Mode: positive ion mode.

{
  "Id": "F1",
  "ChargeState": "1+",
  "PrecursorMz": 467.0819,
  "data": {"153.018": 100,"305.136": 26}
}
Likely formula C20H20O14 ([M+H-H2O]+, ion C20H19O13+). Elutes at 194 s.
Peak formulas, by exact mass: m/z 153.018 C7H5O4+
Candidates for C20H20O14 [M+H-H2O]+, with the chance of each: O=C(OCC1OC(OC(=O)c2cc(O)c(O)c(O)c2)C(O)C(O)C1O)c1cc(O)c(O)c(O)c1 0.30; Hamamelitannin, O=C(OCC1OC(O)C(O)(COC(=O)c2cc(O)c(O)c(O)c2)C1O)c1cc(O)c(O)c(O)c1 0.04; something else 0.66

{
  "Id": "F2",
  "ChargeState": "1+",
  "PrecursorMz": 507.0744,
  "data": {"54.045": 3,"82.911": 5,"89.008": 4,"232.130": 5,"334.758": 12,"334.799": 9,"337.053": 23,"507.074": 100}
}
[M+Na]+ of C20H20O14; a weak lead is O=C(OCC1OC(OC(=O)c2cc(O)c(O)c(O)c2)C(O)C(O)C1O)c1cc(O)c(O)c(O)c1 or something close to it. Elutes at 140 s.

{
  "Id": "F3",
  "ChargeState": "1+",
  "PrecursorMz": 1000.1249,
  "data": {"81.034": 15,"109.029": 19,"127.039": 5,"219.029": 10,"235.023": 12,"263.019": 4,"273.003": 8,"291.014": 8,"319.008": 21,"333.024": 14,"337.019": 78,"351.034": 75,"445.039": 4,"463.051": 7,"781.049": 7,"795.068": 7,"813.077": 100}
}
Low-mass fragments fit 109.029 C6H5O2+, 81.034 C5H5O+. Elutes at 275 s.

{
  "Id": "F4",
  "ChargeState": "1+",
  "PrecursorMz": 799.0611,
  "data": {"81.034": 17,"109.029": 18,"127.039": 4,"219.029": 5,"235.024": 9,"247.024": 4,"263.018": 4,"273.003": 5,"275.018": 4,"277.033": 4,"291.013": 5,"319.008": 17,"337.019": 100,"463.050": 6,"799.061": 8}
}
Likely formula C34H22O23 ([M+H]+, ion C34H23O23+). Likely class: Tannins. Elutes at 254 s.
Peak formulas, by exact mass: m/z 81.034 C5H5O+; m/z 109.029 C6H5O2+; m/z 219.029 C11H7O5+; m/z 235.024 C11H7O6+; m/z 247.024 C12H7O6+; m/z 263.018 C12H7O7+; m/z 275.018 C13H7O7+; m/z 277.033 C13H9O7+; m/z 291.013 C13H7O8+; m/z 337.019 C14H9O10+; m/z 463.050 C20H15O13+; m/z 799.061 C34H23O23+ precursor

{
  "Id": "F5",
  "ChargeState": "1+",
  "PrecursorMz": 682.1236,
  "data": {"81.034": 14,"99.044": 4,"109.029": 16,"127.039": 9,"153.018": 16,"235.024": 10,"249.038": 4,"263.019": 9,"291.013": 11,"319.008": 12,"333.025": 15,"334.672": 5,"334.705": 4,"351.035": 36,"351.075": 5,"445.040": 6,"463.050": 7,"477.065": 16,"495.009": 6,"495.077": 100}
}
Ion formula probably C28H28NO19+. Elutes at 223 s.
Peak formulas, by exact mass: m/z 81.034 C5H5O+; m/z 99.044 C5H7O2+; m/z 109.029 C6H5O2+; m/z 153.018 C7H5O4+; m/z 235.024 C11H7O6+; m/z 249.038 C12H9O6+; m/z 263.019 C12H7O7+; m/z 291.013 C13H7O8+; m/z 333.025 C15H9O9+; m/z 351.035 C15H11O10+; m/z 445.040 C20H13O12+; m/z 463.050 C20H15O13+; m/z 477.065 C21H17O13+; m/z 495.077 C21H19O14+

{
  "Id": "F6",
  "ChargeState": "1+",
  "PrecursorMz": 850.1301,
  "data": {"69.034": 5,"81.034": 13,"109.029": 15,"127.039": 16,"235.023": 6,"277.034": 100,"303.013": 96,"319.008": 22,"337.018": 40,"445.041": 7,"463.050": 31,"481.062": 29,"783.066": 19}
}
Ion formula probably C35H32NO24+. Likely class: Tannins. Elutes at 180 s.
Peak formulas, by exact mass: m/z 69.034 C4H5O+; m/z 81.034 C5H5O+; m/z 109.029 C6H5O2+; m/z 235.023 C11H7O6+; m/z 277.034 C13H9O7+; m/z 337.018 C14H9O10+; m/z 445.041 C20H13O12+; m/z 463.050 C20H15O13+; m/z 481.062 C20H17O14+; m/z 783.066 C34H23O22+

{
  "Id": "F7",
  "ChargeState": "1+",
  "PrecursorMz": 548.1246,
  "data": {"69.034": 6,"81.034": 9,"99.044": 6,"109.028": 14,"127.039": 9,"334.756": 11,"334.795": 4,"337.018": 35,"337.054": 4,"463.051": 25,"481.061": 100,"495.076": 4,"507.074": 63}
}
Low-mass fragments fit 99.044 C5H7O2+, 81.034 C5H5O+, 69.034 C4H5O+. Elutes at 141 s.

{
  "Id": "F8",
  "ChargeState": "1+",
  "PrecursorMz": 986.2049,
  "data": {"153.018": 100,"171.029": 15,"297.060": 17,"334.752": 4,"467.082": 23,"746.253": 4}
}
Ion formula probably C40H44NO28+. Elutes at 149 s.
Peak formulas, by exact mass: m/z 153.018 C7H5O4+; m/z 171.029 C7H7O5+; m/z 297.060 C13H13O8+; m/z 467.082 C20H19O13+

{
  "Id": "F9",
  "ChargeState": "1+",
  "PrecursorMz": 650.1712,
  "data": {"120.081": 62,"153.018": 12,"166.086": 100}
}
Formula candidates: C29H32NO16+, score 0.90. Under C29H32NO16+: peaks explained: 166.086 C9H12NO2+, 153.018 C7H5O4+. Elutes at 153 s.

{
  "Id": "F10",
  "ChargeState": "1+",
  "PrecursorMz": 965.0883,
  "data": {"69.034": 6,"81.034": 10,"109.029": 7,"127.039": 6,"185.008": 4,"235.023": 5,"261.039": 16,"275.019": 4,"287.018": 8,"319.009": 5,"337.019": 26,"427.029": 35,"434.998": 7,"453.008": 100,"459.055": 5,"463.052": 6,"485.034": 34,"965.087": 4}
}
Ion formula probably C42H29O27+. Elutes at 244 s.
Peak formulas, by exact mass: m/z 69.034 C4H5O+; m/z 81.034 C5H5O+; m/z 109.029 C6H5O2+; m/z 185.008 C7H5O6+; m/z 235.023 C11H7O6+; m/z 261.039 C13H9O6+; m/z 275.019 C13H7O7+; m/z 337.019 C14H9O10+; m/z 427.029 C20H11O11+; m/z 459.055 C21H15O12+; m/z 463.052 C20H15O13+; m/z 485.034 C22H13O13+; m/z 965.087 C42H29O27+ precursor

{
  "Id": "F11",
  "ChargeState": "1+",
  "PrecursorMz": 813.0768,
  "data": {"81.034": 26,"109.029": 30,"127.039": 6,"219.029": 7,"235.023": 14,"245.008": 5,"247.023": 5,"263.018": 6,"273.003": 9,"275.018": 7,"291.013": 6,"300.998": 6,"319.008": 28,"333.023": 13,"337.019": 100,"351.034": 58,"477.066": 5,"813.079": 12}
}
Ion formula probably C35H25O23+. Elutes at 272 s.
Peak formulas, by exact mass: m/z 81.034 C5H5O+; m/z 109.029 C6H5O2+; m/z 219.029 C11H7O5+; m/z 235.023 C11H7O6+; m/z 247.023 C12H7O6+; m/z 263.018 C12H7O7+; m/z 275.018 C13H7O7+; m/z 291.013 C13H7O8+; m/z 333.023 C15H9O9+; m/z 337.019 C14H9O10+; m/z 351.034 C15H11O10+; m/z 477.066 C21H17O13+; m/z 813.079 C35H25O23+ precursor

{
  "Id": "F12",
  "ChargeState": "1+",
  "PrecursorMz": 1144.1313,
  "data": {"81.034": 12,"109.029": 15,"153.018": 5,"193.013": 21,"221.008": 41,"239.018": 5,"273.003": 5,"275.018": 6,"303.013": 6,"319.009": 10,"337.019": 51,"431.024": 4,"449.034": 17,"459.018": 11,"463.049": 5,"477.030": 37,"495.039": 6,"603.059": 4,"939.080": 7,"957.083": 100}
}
Low-mass fragments fit 109.029 C6H5O2+, 81.034 C5H5O+. Elutes at 248 s.

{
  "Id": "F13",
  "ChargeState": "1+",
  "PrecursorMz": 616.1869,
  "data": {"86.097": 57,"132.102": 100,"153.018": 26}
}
Low-mass fragments fit 132.102 C6H14NO2+, 86.097 C5H12N+. Often a marker: 86.097 (leucine or isoleucine immonium); isomers are possible. Formula candidates: C26H34NO16+, score 0.90. Elutes at 138 s.

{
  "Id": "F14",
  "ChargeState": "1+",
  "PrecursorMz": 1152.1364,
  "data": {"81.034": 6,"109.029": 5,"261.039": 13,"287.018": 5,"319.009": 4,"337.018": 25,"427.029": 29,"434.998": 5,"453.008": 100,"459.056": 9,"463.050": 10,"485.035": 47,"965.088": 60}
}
Low-mass fragments fit 109.029 C6H5O2+, 81.034 C5H5O+. Elutes at 244 s.

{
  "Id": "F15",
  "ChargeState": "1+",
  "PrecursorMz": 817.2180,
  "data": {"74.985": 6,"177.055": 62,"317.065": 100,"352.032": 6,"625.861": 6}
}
Likely formula C38H40O20 ([M+H]+, ion C38H41O20+). Likely class: Flavonoids. Elutes at 283 s.
Peak formulas, by exact mass: m/z 177.055 C10H9O3+; m/z 317.065 C16H13O7+
Candidates for C38H40O20 [M+H]+, with the chance of each: COc1cc(C=CC(=O)OCC2OC(OC3C(Oc4c(-c5ccc(O)c(OC)c5)oc5cc(O)cc(O)c5c4=O)OC(CO)C(O)C3O)C(O)C(O)C2O)ccc1O 0.27; COc1cc(C=CC(=O)OCC2OC(OC3C(Oc4c(-c5ccc(O)c(O)c5C)oc5cc(O)cc(O)c5c4=O)OC(CO)C(O)C3O)C(O)C(O)C2O)ccc1O 0.09; something else 0.64

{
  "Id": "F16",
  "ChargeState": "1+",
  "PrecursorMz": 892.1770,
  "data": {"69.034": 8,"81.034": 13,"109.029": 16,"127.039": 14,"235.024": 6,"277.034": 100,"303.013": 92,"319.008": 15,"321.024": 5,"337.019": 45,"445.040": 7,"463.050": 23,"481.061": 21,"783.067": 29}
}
Low-mass fragments fit 109.029 C6H5O2+, 81.034 C5H5O+, 69.034 C4H5O+. Elutes at 268 s.

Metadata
Source: Ricinus communis
Mass spectrometer: Orbitrap Fusion
Material: flower
Setting: botanical garden, adult live plants
Dataset: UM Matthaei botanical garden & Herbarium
